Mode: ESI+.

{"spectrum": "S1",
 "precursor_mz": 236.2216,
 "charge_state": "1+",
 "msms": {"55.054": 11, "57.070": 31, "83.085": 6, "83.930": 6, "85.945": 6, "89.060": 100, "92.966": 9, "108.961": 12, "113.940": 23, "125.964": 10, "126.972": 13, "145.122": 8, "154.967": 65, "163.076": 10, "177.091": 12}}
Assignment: Tentatively 1-[2-(2-butoxyethoxy)ethoxy]butane, CCCCOCCOCCOCCCC (C12H26O3, [M+NH4]+). Class: Organooxygen compounds. Estimated probability 0.54. RT 10.7 min.
Peaks: 55.054 C4H7+; 57.070 C4H9+; 83.085 C6H11+
Possible structures for C12H26O3 [M+NH4]+ (probability): 0.54 1-[2-(2-butoxyethoxy)ethoxy]butane, CCCCOCCOCCOCCCC; 0.46 other

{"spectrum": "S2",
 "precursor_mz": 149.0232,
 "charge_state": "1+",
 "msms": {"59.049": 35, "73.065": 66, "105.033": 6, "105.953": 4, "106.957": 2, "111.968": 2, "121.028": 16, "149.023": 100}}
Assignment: Composition C8H5O3+; not identified further. May be an in-source fragment. RT 10.7 min.

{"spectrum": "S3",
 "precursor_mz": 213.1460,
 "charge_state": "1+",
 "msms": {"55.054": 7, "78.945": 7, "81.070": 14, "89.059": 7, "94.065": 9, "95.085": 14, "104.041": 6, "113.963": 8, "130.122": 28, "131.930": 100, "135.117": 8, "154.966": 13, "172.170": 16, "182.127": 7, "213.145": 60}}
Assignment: Composition C10H22NaO3+; not identified further. This ion alone may not settle the call. Some main peaks are unassigned, so the spectrum may be mixed. RT 10.7 min.

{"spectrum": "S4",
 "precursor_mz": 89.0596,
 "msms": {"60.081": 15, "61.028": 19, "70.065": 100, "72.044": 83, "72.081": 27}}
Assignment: Mass differences fit C2H4 to 61.028. Small ions: 61.028 C2H5O2+. No formula scored well. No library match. RT 10.7 min.

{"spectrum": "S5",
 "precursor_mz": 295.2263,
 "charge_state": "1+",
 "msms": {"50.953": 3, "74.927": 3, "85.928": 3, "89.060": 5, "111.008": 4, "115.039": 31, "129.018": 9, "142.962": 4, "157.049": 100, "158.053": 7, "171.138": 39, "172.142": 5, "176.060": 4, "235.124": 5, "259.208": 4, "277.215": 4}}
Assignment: Composition C18H31O3+; not identified further. This scan alone may not settle the call. Some main peaks are unassigned, so the spectrum may be mixed. RT 10.7 min.

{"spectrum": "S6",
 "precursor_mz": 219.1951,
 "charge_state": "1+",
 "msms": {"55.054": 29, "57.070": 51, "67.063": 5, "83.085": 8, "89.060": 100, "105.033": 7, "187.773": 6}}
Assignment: Tentatively 1-[2-(2-butoxyethoxy)ethoxy]butane, CCCCOCCOCCOCCCC (C12H26O3, [M+H]+). Class: Organooxygen compounds. Estimated probability 0.53. RT 10.7 min.
Peaks: 55.054 C4H7+; 57.070 C4H9+; 83.085 C6H11+
Possible structures for C12H26O3 [M+H]+ (probability): 0.53 1-[2-(2-butoxyethoxy)ethoxy]butane, CCCCOCCOCCOCCCC; 0.47 other

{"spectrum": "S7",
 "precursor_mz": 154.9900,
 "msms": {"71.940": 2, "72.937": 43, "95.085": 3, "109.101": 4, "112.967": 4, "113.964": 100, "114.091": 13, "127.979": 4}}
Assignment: Likely inorganic or metal-containing ion. Estimated probability 0.80. RT 10.7 min.

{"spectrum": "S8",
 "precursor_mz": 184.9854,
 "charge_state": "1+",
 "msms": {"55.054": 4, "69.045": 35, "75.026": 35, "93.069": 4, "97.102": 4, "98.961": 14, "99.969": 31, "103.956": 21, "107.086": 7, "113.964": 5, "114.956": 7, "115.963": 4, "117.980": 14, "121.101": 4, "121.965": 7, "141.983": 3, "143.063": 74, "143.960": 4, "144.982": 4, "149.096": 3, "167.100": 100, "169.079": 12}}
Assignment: No formula scored well. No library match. RT 10.7 min.

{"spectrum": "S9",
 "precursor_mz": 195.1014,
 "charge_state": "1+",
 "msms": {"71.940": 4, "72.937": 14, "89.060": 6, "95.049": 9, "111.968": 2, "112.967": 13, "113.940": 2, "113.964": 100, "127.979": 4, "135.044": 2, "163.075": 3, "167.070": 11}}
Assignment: Likely formula C11H14O3 ([M+H]+, ion C11H15O3+). Some main peaks are unassigned, so the spectrum may be mixed. RT 10.7 min.

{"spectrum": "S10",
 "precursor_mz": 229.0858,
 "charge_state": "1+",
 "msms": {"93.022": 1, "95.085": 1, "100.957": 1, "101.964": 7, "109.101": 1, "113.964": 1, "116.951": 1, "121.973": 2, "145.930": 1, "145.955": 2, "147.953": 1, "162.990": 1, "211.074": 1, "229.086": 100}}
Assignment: Composition C14H13O3+; not identified further. This scan alone may not settle the call. RT 10.7 min.

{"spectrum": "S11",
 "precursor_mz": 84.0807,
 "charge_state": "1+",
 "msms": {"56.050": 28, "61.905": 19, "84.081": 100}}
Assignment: Composition C5H10N+; not identified further. This scan alone may not settle the call. Estimated probability 0.98. RT 10.8 min.
Peaks: 56.050 C3H6N+ (loss of C2H4); 84.081 precursor
Possible structures for C5H11NO [M+H-H2O]+ (probability): 0.16 Prolinol, OCC1CCCN1; 0.84 other

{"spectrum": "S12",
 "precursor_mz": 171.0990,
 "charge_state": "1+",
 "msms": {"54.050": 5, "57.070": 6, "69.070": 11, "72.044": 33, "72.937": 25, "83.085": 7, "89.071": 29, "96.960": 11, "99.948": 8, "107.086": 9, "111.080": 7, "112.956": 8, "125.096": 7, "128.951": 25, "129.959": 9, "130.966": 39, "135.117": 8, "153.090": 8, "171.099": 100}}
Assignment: Composition C7H16NaO3+; not identified further. This ion alone may not settle the call. RT 10.8 min.

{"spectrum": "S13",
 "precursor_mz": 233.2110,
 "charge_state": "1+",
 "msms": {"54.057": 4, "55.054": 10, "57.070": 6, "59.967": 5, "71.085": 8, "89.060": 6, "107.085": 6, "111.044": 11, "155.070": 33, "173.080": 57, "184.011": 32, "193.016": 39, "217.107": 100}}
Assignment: Best ion formula, uncertain: C13H29O3+. The call may need more than this one scan. Some main peaks are unassigned, so the spectrum may be mixed. RT 10.8 min.

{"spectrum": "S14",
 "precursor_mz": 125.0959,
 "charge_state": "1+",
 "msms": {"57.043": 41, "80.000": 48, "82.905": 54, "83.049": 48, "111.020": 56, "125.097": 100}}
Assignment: Likely formula C8H12O ([M+H]+, ion C8H13O+). RT 10.8 min.

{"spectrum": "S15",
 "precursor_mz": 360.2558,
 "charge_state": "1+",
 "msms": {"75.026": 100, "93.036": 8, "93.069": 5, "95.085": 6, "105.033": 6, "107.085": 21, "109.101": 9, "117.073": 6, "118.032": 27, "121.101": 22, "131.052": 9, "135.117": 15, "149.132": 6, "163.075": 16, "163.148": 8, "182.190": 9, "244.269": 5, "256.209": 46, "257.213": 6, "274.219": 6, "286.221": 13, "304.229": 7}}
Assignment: Formula candidates: C19H38NO3S+ 0.81. The first would be C19H37NO3S as [M+H]+. Under C19H38NO3S+: fragment formulas: 304.229 C16H34NO2S+, 274.219 C15H32NOS+, 256.209 C15H30NS+, 182.190 C12H24N+, 163.148 C12H19+, 163.075 C10H11O2+, 149.132 C11H17+, 135.117 C10H15+, 131.052 C6H11OS+, 121.101 C9H13+, 118.032 C4H8NOS+, 117.073 C6H13S+, 109.101 C8H13+, 107.085 C8H11+, 105.033 C7H5O+, 95.085 C7H11+, 93.069 C7H9+, 93.036 C3H9OS+, 75.026 C3H7S+. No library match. RT 10.8 min.

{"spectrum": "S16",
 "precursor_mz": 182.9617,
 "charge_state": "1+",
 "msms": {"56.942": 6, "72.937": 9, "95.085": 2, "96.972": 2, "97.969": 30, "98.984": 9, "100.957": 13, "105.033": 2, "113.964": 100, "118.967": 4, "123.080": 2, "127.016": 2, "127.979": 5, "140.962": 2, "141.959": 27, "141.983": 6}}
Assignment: Likely inorganic or metal-containing ion. Estimated probability 0.80. RT 10.8 min.

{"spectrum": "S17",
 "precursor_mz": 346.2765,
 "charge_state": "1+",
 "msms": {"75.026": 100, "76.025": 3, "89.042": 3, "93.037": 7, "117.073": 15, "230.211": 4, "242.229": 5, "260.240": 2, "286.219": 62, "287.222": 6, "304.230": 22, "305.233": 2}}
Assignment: Mass differences fit C3H6 to 304.230. Formula candidates: C19H40NO2S+ 0.65. The first would be C19H39NO2S as [M+H]+. Under C19H40NO2S+: main product ions: 304.230 C16H34NO2S+, 286.219 C16H32NOS+, 117.073 C6H13S+, 93.037 C3H9OS+, 75.026 C3H7S+. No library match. RT 10.8 min.

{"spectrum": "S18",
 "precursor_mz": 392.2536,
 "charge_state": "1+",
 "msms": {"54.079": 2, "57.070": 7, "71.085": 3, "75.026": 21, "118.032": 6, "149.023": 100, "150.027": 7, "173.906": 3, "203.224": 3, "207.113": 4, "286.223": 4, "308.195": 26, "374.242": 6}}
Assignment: Best ion formula, uncertain: C21H34N3O4+. Estimated probability 0.58. RT 10.8 min.
Peaks: 57.070 C4H9+; 149.023 C8H5O3+; 207.113 C11H15N2O2+; 308.195 C16H26N3O3+ (loss of C5H8O); 374.242 C21H32N3O3+ (loss of H2O)

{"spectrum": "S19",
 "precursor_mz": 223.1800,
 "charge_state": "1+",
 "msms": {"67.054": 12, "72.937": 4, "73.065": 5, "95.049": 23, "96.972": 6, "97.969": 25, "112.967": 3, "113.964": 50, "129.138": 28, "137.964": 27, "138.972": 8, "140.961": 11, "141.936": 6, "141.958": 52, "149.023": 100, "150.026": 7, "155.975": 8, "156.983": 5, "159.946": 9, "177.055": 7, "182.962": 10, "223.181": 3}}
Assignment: Best ion formula, uncertain: C13H23N2O+. The call may need more than this one scan. Some main peaks are unassigned, so the spectrum may be mixed. RT 10.9 min.

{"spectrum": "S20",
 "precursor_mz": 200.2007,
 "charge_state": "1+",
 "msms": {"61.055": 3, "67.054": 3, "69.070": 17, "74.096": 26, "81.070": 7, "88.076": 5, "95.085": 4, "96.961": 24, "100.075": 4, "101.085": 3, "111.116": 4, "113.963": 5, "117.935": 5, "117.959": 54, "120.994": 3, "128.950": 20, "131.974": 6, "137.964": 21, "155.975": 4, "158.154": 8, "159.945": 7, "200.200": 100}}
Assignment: Likely formula C12H25NO ([M+H]+, ion C12H26NO+). RT 10.9 min.

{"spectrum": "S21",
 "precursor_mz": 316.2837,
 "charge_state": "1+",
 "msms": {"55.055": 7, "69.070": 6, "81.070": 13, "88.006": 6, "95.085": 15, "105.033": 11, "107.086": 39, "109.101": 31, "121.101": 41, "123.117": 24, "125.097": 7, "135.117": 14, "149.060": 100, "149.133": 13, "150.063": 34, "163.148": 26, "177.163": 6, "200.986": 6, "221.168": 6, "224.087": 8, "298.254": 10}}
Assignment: Best ion formula, uncertain: C18H38NO3+. The call may need more than this one scan. Estimated probability 0.59. RT 10.9 min.
Peaks: 55.055 C4H7+; 69.070 C5H9+; 81.070 C6H9+; 95.085 C7H11+; 107.086 C8H11+; 109.101 C8H13+; 121.101 C9H13+; 123.117 C9H15+; 125.097 C8H13O+; 135.117 C10H15+; 149.133 C11H17+; 163.148 C12H19+
Possible structures for C18H34O3 [M+NH4]+ (probability): 0.15 FA 18:1+1O, CCCCCCCCC1OC1CCCCCCCC(=O)O; 0.85 other

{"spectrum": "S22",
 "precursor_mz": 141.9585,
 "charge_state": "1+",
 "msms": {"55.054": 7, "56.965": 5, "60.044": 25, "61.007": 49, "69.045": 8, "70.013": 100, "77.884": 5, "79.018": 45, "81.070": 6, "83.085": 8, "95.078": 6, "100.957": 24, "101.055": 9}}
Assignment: No formula scored well. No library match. RT 10.9 min.

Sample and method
Organisms in the study include: Aspergillaceae sp., Meruliaceae sp.
Instrument: Q Exactive Plus
This injection: extract: ethanol swab extract; material: surface swab of wetted wood coupon (microbial growth); method: reverse phase LC-MS/MS, Q Exactive Plus
Project: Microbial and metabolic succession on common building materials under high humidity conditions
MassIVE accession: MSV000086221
